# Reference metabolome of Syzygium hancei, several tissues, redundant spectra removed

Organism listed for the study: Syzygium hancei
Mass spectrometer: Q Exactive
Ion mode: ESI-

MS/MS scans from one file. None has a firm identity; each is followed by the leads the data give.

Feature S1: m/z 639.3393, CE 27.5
strong (>30%): 136.0531 [C8H8O2-•] 165.0924 [C10H13O2-] 171.1029 [C9H15O3-] 209.1184 [C12H17O3-] 211.1341 [C12H19O3-] 233.1547 [C15H21O2-] 249.1496 [C15H21O3-] 403.2490 [C24H35O5-] 477.3214 621.3283 [C33H49O11- loss of H2O]
medium (5-30%): 59.0138 [C2H3O2-] 61.9883 71.0138 [C3H3O2-] 78.9591 89.0245 [C3H5O3-] 101.0245 [C4H5O3-] 125.0973 [C8H13O-] 150.0689 [C9H10O2-•] 311.2227 [C18H31O4-] 385.2387 [C24H33O4-] 421.2596 [C24H37O6-] 622.3314
-> Ion formula probably C33H51O12-. (p = 0.63)

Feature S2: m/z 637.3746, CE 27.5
strong (>30%): 78.9591 255.2330 [C16H31O2-] 293.1763 [C17H25O4-] 343.1914 [C21H27O4-]
medium (5-30%): 95.0139 [C5H3O2-] 124.0166 [C6H4O3-•] 139.0400 [C7H7O3-] 151.0034 152.0114 [C7H4O4-•] 152.9957 153.0558 [C8H9O3-] 166.0269 [C8H6O4-•] 179.0347 [C9H7O4-] 201.1131 [C10H17O4-] 209.1178 [C12H17O3-] 344.1961 391.2244 619.3589
weak (<5%): 57.9431 165.0191 [C8H5O4-] 381.1295 578.8130
-> Ion formula probably C38H53O8-. (p = 0.60)

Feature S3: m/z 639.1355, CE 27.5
strong (>30%): 271.0249 300.0277 [C15H8O7-•] 301.0348 463.0886 [C21H19O12-] 639.1358 [C31H27O15- precursor]
medium (5-30%): 151.0038 178.9988 243.0300 [C13H7O5-] 255.0300 272.0298
weak (<5%): 107.0140 139.0404 161.0247 226.0269 227.0357 254.0217 299.0216 302.0394 315.0509 323.0773 464.0924 477.1038
-> Tentatively Quercetin-3-O-(6"-feruloyl)-.beta.-galactopyranoside, COc1cc(C=CC(=O)OCC2OC(Oc3c(-c4ccc(O)c(O)c4)oc4cc(O)cc(O)c4c3=O)C(O)C(O)C2O)ccc1O or a related isomer (C31H28O15, [M-H]-). Class: Flavonoids. (p = 0.52).
Structure candidates for C31H28O15 [M-H]-, most likely first: 38% Quercetin-3-O-(6"-feruloyl)-.beta.-galactopyranoside, COc1cc(C=CC(=O)OCC2OC(Oc3c(-c4ccc(O)c(O)c4)oc4cc(O)cc(O)c4c3=O)C(O)C(O)C2O)ccc1O; 3% COc1ccc(C=CC(=O)OCC2OC(Oc3c(-c4ccc(O)c(O)c4)oc4cc(O)cc(O)c4c3=O)C(O)C(O)C2O)cc1O (in silico); 59% none of these

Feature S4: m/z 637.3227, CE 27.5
strong (>30%): 619.3122 [C33H47O11- loss of H2O] 637.3220 [C33H49O12- precursor]
medium (5-30%): 59.0138 [C2H3O2-] 71.0139 [C3H3O2-] 89.0247 [C3H5O3-] 101.0244 [C4H5O3-] 125.0973 [C8H13O-] 209.1180 [C12H17O3-] 213.1290 [C15H17O-] 231.1388 [C15H19O2-] 383.2221 401.2340 [C24H33O5-] 419.2440 [C24H35O6-] 620.3157
weak (<5%): 61.9883 85.0296 87.0088 [C3H3O3-] 113.0245 185.1189 187.1499 [C14H19-] 235.0825 373.2386 [C23H33O4-]
-> Ion formula probably C33H49O12-. (p = 0.56)

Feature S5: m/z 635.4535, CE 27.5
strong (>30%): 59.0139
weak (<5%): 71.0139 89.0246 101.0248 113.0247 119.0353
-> Small ions: 59.0139 C2H3O2-. Ranked ion formulas (unconfirmed): C37H63O8- 0.85. If right, neutral C37H64O8, [M-H]-. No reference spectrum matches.

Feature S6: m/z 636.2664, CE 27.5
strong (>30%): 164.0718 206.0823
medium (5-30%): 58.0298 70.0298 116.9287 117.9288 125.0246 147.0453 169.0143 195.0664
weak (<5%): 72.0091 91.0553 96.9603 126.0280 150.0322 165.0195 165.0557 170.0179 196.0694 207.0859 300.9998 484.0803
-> Small ions: 125.0246 C6H5O3-, 70.0298 C3H4NO-, 58.0298 C2H4NO-. No formula scored well. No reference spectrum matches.

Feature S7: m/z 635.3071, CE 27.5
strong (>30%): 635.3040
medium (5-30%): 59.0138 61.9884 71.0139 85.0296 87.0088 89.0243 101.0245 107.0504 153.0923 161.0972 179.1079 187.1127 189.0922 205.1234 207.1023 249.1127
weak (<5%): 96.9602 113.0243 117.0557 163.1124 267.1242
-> Small ions: 161.0972 C11H13O-, 153.0923 C9H13O2-, 117.0557 C5H9O3-, 113.0243 C5H5O3-, 107.0504 C7H7O-, 101.0245 C4H5O3-, 89.0243 C3H5O3-, 87.0088 C3H3O3-, 85.0296 C4H5O2-, 71.0139 C3H3O2-, 59.0138 C2H3O2-. Commonly read as 113.0243 (hexuronic acid or hexose fragment), 89.0243 (lactate), though other structures fit. No formula scored well. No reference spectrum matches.

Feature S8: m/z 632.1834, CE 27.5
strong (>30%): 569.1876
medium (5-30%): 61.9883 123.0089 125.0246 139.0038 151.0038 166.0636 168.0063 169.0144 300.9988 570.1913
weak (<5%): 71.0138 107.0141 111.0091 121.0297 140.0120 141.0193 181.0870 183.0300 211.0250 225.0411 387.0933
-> Ion formula probably C26H34NO17-.

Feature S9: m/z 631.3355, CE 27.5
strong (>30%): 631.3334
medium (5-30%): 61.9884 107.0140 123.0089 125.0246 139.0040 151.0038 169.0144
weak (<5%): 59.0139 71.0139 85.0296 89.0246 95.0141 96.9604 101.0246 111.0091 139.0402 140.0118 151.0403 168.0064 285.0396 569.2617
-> Small ions: 139.0402 C7H7O3-, 125.0246 C6H5O3-, 111.0091 C5H3O3-, 101.0246 C4H5O3-, 95.0141 C5H3O2-, 89.0246 C3H5O3-, 85.0296 C4H5O2-, 71.0139 C3H3O2-, 59.0139 C2H3O2-. Ranked ion formulas (unconfirmed): C32H47N4O9- 0.31; C31H51O13- 0.17. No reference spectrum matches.

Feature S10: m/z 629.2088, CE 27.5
strong (>30%): 88.9881 [C2HO4-] 539.2133 [C26H35O12- loss of C2H2O4]
medium (5-30%): 59.0139 [C2H3O2-] 60.9930 [CHO3-] 61.9884 123.0089 125.0245 [C6H5O3-] 151.0035 169.0143 [C7H5O5-] 300.0272 540.2175
weak (<5%): 71.0139 89.0244 96.9602 107.0140 139.0037 140.0118 271.0242 300.9997 301.0327 313.0562 [C13H13O9-] 566.1238
-> Ion formula probably C28H37O16-. (p = 0.81)

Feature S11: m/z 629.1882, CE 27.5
strong (>30%): 271.0247 300.0276 [C15H8O7-•] 301.0349 [C15H9O7-] 629.1889 [C31H33O14- precursor]
medium (5-30%): 61.9884 125.0245 [C6H5O3-] 151.0038 169.0141 [C7H5O5-] 201.1133 [C10H17O4-] 209.1186 [C12H17O3-] 243.0298 [C13H7O5-] 255.0298 272.0291 463.0885 [C21H19O12-] 567.2462
weak (<5%): 107.0139 123.0089 178.9988 179.0350 226.0273 227.0355 [C13H7O4-] 254.0225
-> Tentatively Cypellogin A, CC(C)(O)C1CC=C(C(=O)OCC2OC(Oc3c(-c4ccc(O)c(O)c4)oc4cc(O)cc(O)c4c3=O)C(O)C(O)C2O)CC1 or a related isomer (C31H34O14, [M-H]-). (p = 0.62).
Structure candidates for C31H34O14 [M-H]-, most likely first: 62% Cypellogin A, CC(C)(O)C1CC=C(C(=O)OCC2OC(Oc3c(-c4ccc(O)c(O)c4)oc4cc(O)cc(O)c4c3=O)C(O)C(O)C2O)CC1; 38% none of these

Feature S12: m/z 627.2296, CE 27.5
strong (>30%): 465.1766 [C23H29O10-] 627.2297 [C29H39O15- precursor]
medium (5-30%): 189.0559 [C11H9O3-] 191.0714 [C11H11O3-] 218.0583 [C12H10O4-•] 466.1804
weak (<5%): 59.0137 [C2H3O2-] 61.9882 71.0140 [C3H3O2-] 96.9598 109.0293 [C6H5O2-] 125.0243 [C6H5O3-] 137.0247 [C7H5O3-] 138.0322 175.0403 [C10H7O3-] 190.0633 203.0347 [C11H7O4-] 204.0433 234.0528 235.0613 [C12H11O5-] 277.1444 [C16H21O4-] 300.9985
-> C29H39O15-; most likely C29H40O15 as [M-H]-. No structure assigned. (p = 0.82)

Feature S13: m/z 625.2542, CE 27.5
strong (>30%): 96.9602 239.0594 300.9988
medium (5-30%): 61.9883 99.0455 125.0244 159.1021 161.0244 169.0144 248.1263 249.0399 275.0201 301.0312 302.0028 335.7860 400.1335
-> Small ions: 125.0244 C6H5O3-, 99.0455 C5H7O2-. No formula scored well. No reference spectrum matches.

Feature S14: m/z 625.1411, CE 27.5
strong (>30%): 271.0249 316.0223 [C15H8O8-•] 625.1405 [C27H29O17- precursor]
medium (5-30%): 151.0033 178.9988 214.0267 242.0223 259.0250 [C13H7O6-] 270.0174 287.0197 317.0286
weak (<5%): 107.0142 124.0163 137.0248 152.0120 164.0112 203.0347 209.1181 [C12H17O3-] 243.0293 272.0284 288.0255 315.0144
-> Tentatively myricetin 3-O-[beta-glucosyl-(1->2)-rhamnoside], CC1OC(Oc2c(-c3cc(O)c(O)c(O)c3)oc3cc(O)cc(O)c3c2=O)C(OC2OC(CO)C(O)C(O)C2O)C(O)C1O or a related isomer (C27H30O17, [M-H]-). (p = 0.53).
Structure candidates for C27H30O17 [M-H]-, most likely first: 23% myricetin 3-O-[beta-glucosyl-(1->2)-rhamnoside], CC1OC(Oc2c(-c3cc(O)c(O)c(O)c3)oc3cc(O)cc(O)c3c2=O)C(OC2OC(CO)C(O)C(O)C2O)C(O)C1O; 13% myricetin-3-rutinoside, CC1OC(OCC2OC(Oc3c(-c4cc(O)c(O)c(O)c4)oc4cc(O)cc(O)c4c3=O)C(O)C(O)C2O)C(O)C(O)C1O; 5% CC1OC(Oc2c(-c3cc(O)c(O)c(O)c3)oc3cc(O)cc(O)c3c2=O)C(O)C(OC2OC(CO)C(O)C(O)C2O)C1O; 59% none of these

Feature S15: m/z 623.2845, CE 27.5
strong (>30%): 78.9591 [O3P-] 152.9960 [C3H6O5P-] 209.1183 [C12H17O3-] 363.1216 [C15H24O8P-] 591.2579 [C27H44O12P- loss of CH4O]
medium (5-30%): 61.9883 83.0503 [C5H7O-] 96.9697 [H2O4P-] 163.1129 [C11H15O-] 227.1292 [C12H19O4-] 381.1321 [C15H26O9P-] 395.1476 [C16H28O9P-] 592.2615 623.2808 [C28H48O13P- precursor]
weak (<5%): 59.0137 73.0295 88.9881 89.0246 [C3H5O3-] 117.0558 125.0244 165.1286 210.1221
-> Ion formula probably C28H48O13P-.
